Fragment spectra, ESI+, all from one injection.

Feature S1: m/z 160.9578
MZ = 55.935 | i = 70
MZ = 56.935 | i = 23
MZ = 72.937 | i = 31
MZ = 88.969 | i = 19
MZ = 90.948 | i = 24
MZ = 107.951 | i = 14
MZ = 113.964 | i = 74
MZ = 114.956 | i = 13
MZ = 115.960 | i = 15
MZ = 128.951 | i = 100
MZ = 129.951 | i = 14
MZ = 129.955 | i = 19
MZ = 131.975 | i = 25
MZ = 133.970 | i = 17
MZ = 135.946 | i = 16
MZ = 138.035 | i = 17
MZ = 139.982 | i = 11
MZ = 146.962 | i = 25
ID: Reads as inorganic or metal-containing ion. It comes off at 515 s.

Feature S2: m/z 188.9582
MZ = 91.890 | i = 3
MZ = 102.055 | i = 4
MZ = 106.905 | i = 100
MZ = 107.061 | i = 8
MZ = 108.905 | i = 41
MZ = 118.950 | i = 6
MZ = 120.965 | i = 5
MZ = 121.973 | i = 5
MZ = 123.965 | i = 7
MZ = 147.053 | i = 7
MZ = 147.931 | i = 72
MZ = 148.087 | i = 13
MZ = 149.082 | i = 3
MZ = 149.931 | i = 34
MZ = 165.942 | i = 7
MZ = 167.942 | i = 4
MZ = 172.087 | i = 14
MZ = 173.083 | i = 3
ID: Reads as inorganic or metal-containing ion. It comes off at 496 s.

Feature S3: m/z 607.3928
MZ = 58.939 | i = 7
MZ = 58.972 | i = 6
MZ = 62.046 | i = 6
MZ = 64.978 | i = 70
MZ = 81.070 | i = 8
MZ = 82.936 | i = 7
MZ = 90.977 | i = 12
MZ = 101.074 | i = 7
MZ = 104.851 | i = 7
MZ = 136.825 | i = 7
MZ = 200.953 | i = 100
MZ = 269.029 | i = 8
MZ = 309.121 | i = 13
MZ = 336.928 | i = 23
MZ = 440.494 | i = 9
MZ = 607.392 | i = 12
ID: Best ion formula, uncertain: C31H56N2NaO8+. Another ion of the same compound would help confirm this. It comes off at 419 s.
Annotated peaks: 81.070 C6H9+ | 200.953 C3NNaO8+• | 269.029 C11H9O8+ | 607.392 C31H56N2NaO8+ precursor

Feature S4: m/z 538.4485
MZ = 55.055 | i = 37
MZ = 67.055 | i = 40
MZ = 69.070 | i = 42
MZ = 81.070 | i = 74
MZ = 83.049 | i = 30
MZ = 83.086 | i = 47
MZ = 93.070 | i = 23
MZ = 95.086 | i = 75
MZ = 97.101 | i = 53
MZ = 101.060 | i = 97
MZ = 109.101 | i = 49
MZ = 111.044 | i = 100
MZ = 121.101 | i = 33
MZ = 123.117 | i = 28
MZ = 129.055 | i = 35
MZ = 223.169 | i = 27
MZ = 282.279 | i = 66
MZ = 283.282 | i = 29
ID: Ranked ion formulas (unconfirmed): C32H60NO5+ (score 0.71, explains 96%). Top candidate: [M+NH4]+ of C32H56O5. Under C32H60NO5+: fragment formulas: 282.279 C18H36NO+, 223.169 C14H23O2+, 129.055 C6H9O3+, 123.117 C9H15+, 121.101 C9H13+, 111.044 C6H7O2+, 109.101 C8H13+, 101.060 C5H9O2+, 97.101 C7H13+, 95.086 C7H11+, 93.070 C7H9+, 83.086 C6H11+, 83.049 C5H7O+, 81.070 C6H9+, 69.070 C5H9+, 67.055 C5H7+, 55.055 C4H7+. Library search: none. It comes off at 443 s.

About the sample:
Organism or sample type: Homo sapiens
Mass spectrometer: Q Exactive
Study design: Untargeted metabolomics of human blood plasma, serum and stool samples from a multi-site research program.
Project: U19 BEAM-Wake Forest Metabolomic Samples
Tags: Serum, Plasma, Fecal
